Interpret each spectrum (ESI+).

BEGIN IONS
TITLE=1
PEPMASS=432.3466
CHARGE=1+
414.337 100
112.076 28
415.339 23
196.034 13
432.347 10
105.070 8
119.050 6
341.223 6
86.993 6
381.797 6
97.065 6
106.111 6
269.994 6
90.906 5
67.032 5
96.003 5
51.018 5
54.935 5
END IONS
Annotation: Ion C27H46NO3+, likely [M+H]+ of C27H45NO3; structure open. A better scan would help confirm this. Confidence 0.71. It comes off at 3.6 min.
Assigned peaks: 97.065 = C6H9O+; 105.070 = C8H9+; 112.076 = C6H10NO+; 119.050 = C8H7O+; 414.337 = C27H44NO2+ loss of H2O; 432.347 = precursor

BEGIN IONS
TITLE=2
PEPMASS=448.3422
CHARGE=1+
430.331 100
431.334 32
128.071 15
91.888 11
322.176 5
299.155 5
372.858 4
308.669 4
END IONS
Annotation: Ion formula C27H46NO4+; adduct and structure open. A better scan would help confirm this. Confidence 0.98. It comes off at 3.5 min.
Assigned peaks: 128.071 = C6H10NO2+; 430.331 = C27H44NO3+ loss of H2O

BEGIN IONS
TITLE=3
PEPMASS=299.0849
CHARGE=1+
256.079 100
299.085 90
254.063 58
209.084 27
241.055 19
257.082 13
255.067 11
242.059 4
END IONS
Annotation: Neutral losses: HNCO to 256.079, CH3NO to 254.063. Tentative formulas, best first: C16H15N2O2S+ 0.85; C10H16N2NaO7+ 0.15. Top candidate: [M+H]+ of C16H14N2O2S. If C16H15N2O2S+: main product ions: 256.079 C15H14NOS+, 254.063 C15H12NOS+. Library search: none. It comes off at 3.6 min.

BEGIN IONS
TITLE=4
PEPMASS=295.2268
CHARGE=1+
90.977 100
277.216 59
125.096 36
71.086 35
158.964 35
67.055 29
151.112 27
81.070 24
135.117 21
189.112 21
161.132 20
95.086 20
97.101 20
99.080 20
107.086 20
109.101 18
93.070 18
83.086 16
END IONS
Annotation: Ion formula C18H31O3+; adduct and structure open. Confidence 1.00. It comes off at 3.8 min.
Assigned peaks: 67.055 = C5H7+; 71.086 = C5H11+; 81.070 = C6H9+; 83.086 = C6H11+; 93.070 = C7H9+; 95.086 = C7H11+; 97.101 = C7H13+; 99.080 = C6H11O+; 107.086 = C8H11+; 109.101 = C8H13+; 125.096 = C8H13O+; 135.117 = C10H15+; 151.112 = C10H15O+; 161.132 = C12H17+; 277.216 = C18H29O2+ loss of H2O

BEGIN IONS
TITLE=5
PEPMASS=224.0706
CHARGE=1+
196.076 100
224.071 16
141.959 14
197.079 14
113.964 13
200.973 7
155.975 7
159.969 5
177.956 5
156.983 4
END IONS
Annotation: Best ion formula, uncertain: C14H10NO2+. Confidence 0.61. It comes off at 3.7 min.
Assigned peaks: 196.076 = C13H10NO+ loss of CO; 224.071 = precursor

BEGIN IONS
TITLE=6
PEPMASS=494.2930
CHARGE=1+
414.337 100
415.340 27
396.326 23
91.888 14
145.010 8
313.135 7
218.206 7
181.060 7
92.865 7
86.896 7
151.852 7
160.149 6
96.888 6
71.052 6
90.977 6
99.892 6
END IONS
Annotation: Ion C27H44NO5S+, likely [M+H]+ of C27H43NO5S; structure open. Confidence 0.76. It comes off at 3.5 min.
Assigned peaks: 145.010 = C9H5S+; 396.326 = C27H42NO+ loss of H2O4S; 414.337 = C27H44NO2+ loss of SO3

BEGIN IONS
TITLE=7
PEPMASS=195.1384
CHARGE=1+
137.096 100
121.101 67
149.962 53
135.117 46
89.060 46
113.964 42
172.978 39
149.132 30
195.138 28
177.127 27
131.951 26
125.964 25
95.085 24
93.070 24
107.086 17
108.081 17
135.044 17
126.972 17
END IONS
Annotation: Ion C12H19O2+, likely [M+H]+ of C12H18O2; structure open. Confidence 0.83. It comes off at 3.6 min.
Assigned peaks: 93.070 = C7H9+; 95.085 = C7H11+; 107.086 = C8H11+ loss of C4H8O2; 121.101 = C9H13+ loss of C3H6O2; 135.117 = C10H15+ loss of C2H4O2; 137.096 = C9H13O+ loss of C3H6O; 149.132 = C11H17+ loss of CH2O2; 177.127 = C12H17O+ loss of H2O; 195.138 = precursor

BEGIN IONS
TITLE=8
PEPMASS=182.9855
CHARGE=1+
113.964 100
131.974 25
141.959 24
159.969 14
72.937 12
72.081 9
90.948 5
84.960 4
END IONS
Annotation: Likely inorganic or metal-containing ion. Confidence 0.80. It comes off at 3.8 min.

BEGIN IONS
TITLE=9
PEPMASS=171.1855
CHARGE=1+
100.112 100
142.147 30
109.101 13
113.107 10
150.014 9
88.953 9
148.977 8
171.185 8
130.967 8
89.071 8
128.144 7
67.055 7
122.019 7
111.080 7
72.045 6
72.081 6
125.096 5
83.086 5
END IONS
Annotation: Ion C10H23N2+, likely [M+H]+ of C10H22N2; structure open. Confidence 0.85. It comes off at 3.7 min.
Assigned peaks: 67.055 = C5H7+; 72.081 = C4H10N+ loss of C6H13N; 83.086 = C6H11+ loss of C4H12N2; 100.112 = C6H14N+ loss of C4H9N; 113.107 = C6H13N2+ loss of C4H10; 128.144 = C8H18N+ loss of C2H5N; 171.185 = precursor

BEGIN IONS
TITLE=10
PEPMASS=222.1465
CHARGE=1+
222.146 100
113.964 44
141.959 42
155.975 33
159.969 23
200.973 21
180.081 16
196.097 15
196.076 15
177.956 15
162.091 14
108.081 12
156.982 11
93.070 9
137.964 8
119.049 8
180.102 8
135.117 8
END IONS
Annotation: Likely inorganic or metal-containing ion. A better scan would help confirm this. Confidence 0.78. It comes off at 3.5 min.

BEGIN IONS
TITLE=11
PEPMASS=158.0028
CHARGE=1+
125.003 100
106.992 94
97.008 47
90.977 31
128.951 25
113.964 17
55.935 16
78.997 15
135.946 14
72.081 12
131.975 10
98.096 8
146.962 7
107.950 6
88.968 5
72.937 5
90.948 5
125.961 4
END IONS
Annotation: No confident formula. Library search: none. It comes off at 3.7 min.

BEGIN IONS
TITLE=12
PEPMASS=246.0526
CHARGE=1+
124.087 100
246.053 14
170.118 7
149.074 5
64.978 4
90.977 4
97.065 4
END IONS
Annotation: Low-mass fragments fit 124.087 C6H10N3+. No confident formula. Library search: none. It comes off at 3.8 min.

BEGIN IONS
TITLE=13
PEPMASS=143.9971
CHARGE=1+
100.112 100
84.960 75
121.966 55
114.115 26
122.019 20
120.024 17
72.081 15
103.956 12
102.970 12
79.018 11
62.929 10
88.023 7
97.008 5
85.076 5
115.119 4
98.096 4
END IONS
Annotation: Low-mass fragments fit 79.018 C5H3O+. No confident formula. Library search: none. It comes off at 3.7 min.

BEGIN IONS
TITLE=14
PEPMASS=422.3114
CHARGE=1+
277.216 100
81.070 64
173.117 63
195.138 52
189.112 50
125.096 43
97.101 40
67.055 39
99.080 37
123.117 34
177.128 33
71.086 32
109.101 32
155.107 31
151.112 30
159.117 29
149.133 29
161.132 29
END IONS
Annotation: Probably MG 18:1;O3, C21H40O7, as [M+NH4]+. Confidence 0.84. It comes off at 3.8 min.
Assigned peaks: 67.055 = C5H7+; 71.086 = C5H11+; 81.070 = C6H9+; 97.101 = C7H13+; 99.080 = C6H11O+; 109.101 = C8H13+; 123.117 = C9H15+; 125.096 = C8H13O+; 149.133 = C11H17+; 151.112 = C10H15O+; 155.107 = C9H15O2+; 159.117 = C12H15+; 161.132 = C12H17+; 173.117 = C9H17O3+; 177.128 = C12H17O+; 189.112 = C9H17O4+; 195.138 = C12H19O2+; 277.216 = C18H29O2+

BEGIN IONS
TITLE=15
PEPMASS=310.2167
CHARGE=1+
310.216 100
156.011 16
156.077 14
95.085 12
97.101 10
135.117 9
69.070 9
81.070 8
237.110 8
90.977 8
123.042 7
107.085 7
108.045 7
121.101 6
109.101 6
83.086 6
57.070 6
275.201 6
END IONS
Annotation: Best ion formula, uncertain: C21H28NO+. The call may need more than this one scan. Confidence 0.61. It comes off at 3.5 min.
Assigned peaks: 57.070 = C4H9+; 69.070 = C5H9+; 81.070 = C6H9+; 83.086 = C6H11+; 95.085 = C7H11+; 97.101 = C7H13+; 107.085 = C8H11+; 108.045 = C6H6NO+; 109.101 = C8H13+; 121.101 = C9H13+; 135.117 = C10H15+; 310.216 = precursor

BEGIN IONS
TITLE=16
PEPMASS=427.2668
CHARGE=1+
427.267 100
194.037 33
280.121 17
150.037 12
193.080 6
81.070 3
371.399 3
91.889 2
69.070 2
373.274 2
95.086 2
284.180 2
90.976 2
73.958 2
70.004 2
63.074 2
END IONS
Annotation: Ion formula C21H40NaO7+; adduct and structure open. Another ion of the same compound would help confirm this. It comes off at 3.8 min.

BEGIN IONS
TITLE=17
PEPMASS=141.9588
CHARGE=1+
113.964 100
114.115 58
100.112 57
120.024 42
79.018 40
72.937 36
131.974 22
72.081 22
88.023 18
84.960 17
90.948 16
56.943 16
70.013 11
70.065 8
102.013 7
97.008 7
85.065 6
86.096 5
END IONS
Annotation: Reads as iron adduct ion (FeC3H4NO2+). A better scan would help confirm this. Confidence 0.95. It comes off at 3.8 min.

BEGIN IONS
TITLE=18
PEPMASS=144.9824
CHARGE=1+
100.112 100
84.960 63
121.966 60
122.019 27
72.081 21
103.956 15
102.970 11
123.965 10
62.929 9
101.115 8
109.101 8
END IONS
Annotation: Likely inorganic or metal-containing ion. Confidence 0.80. It comes off at 3.5 min.

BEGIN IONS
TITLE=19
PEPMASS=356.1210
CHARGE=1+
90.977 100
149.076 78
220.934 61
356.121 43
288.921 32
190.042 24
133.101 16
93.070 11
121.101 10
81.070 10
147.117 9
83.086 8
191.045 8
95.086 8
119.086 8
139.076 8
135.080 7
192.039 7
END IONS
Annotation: Best ion formula, uncertain: C21H20ClFNO+. It comes off at 3.6 min.

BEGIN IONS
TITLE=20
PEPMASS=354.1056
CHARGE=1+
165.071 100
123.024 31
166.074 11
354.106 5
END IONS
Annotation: [M]+ of C21H18ClFNO; best candidate, uncertain: O=C(CCC[n+]1ccc(-c2ccc(Cl)cc2)cc1)c1ccc(F)cc1. Confidence 0.57. It comes off at 3.8 min.
Chance of each structure for C21H18ClFNO [M]+: O=C(CCC[n+]1ccc(-c2ccc(Cl)cc2)cc1)c1ccc(F)cc1: 0.57; not listed: 0.43
Assigned peaks: 123.024 = C7H4FO+; 165.071 = C10H10FO+; 354.106 = precursor

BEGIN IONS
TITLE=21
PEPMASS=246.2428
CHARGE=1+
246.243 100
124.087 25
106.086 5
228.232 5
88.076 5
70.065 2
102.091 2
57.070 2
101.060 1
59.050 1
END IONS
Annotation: Ion formula C14H32NO2+; adduct and structure open. It comes off at 3.7 min.

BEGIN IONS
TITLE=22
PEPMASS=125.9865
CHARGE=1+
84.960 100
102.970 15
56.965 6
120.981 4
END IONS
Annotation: Reads as calcium adduct ion (CaC3H4NO2+). Confidence 0.65. It comes off at 3.7 min.

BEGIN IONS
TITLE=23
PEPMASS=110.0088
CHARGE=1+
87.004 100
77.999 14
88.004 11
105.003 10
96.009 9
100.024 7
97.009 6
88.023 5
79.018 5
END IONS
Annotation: Reads as magnesium adduct ion (MgC3H4NO2+). Confidence 0.94. It comes off at 3.5 min.

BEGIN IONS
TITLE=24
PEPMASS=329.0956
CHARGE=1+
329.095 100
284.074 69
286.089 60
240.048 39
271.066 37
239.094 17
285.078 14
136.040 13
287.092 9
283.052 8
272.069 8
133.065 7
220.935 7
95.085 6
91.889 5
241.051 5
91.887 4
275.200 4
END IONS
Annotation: Neutral losses: HNCO to 286.089, CH3NO to 284.074. Tentative formulas, best first: C17H17N2O3S+ 0.68. Top candidate: [M+H]+ of C17H16N2O3S. If C17H17N2O3S+: main product ions: 286.089 C16H16NO2S+, 284.074 C16H14NO2S+, 240.048 C14H10NOS+, 136.040 C7H6NO2+, 133.065 C9H9O+, 95.085 C7H11+. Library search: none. It comes off at 3.7 min.

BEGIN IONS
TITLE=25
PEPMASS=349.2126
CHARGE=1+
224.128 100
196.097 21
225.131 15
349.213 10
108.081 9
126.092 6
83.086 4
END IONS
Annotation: Best ion formula, uncertain: C19H29N2O4+. A better scan would help confirm this. Confidence 0.65. It comes off at 3.6 min.
Assigned peaks: 83.086 = C6H11+; 108.081 = C7H10N+; 126.092 = C7H12NO+; 196.097 = C10H14NO3+; 224.128 = C12H18NO3+; 349.213 = precursor

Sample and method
Organism or sample type: Homo sapiens
MS platform: Q Exactive
Study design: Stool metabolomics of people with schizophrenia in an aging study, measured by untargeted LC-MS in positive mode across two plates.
Run details: method: positive mode, Q Exactive; clinical group: schizophrenia; material: stool
Data set: Schizophrenia and aging study
